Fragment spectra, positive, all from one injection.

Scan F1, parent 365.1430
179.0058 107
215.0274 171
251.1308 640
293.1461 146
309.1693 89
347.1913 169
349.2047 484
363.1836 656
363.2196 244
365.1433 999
Best ion formula, uncertain: C19H22N2NaO4+. This ion alone may not settle the call. RT 3.9 min.

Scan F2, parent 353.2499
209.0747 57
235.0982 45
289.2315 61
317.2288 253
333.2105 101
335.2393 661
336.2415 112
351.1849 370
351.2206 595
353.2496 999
Precursor loses H2O to 335.2393, 2 H2O to 317.2288. RT 3.8 min.

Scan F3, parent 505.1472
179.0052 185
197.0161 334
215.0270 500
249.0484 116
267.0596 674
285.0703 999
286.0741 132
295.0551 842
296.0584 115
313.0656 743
Probably not a sample metabolite as such: iron adduct ion, FeC17H34N2O10Na+. RT 3.7 min.

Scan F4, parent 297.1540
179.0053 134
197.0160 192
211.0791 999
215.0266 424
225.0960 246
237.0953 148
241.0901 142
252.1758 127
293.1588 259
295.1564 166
Likely metal adduct ion. This scan alone may not settle the call. RT 3.9 min.

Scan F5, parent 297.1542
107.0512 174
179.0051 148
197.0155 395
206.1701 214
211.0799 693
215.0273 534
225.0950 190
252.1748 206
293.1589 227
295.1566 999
Likely metal adduct ion. This scan alone may not settle the call. RT 3.9 min.

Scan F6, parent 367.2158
233.1191 81 C14H17O3+
251.1303 758 C14H19O4+
252.1341 85
265.1459 51 C15H21O4+
293.1427 142
309.1714 71 C17H25O5+ (loss of C3H6O)
349.2050 270 C20H29O5+ (loss of H2O)
365.1437 155
365.2004 370
367.2149 999 C20H31O6+ precursor
Best ion formula, uncertain: C20H31O6+. RT 3.8 min.

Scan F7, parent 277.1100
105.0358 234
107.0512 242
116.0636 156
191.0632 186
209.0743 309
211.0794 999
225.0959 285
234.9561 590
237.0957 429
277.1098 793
No annotation. RT 3.9 min.

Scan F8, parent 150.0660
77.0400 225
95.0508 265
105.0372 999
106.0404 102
Likely formula C7H7N3O ([M+H]+, ion C7H8N3O+). Some main peaks are unassigned, so the spectrum may be mixed. RT 3.7 min.

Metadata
Sample origin: Homo sapiens
Mass spectrometer: impact
Material: Urine
Method: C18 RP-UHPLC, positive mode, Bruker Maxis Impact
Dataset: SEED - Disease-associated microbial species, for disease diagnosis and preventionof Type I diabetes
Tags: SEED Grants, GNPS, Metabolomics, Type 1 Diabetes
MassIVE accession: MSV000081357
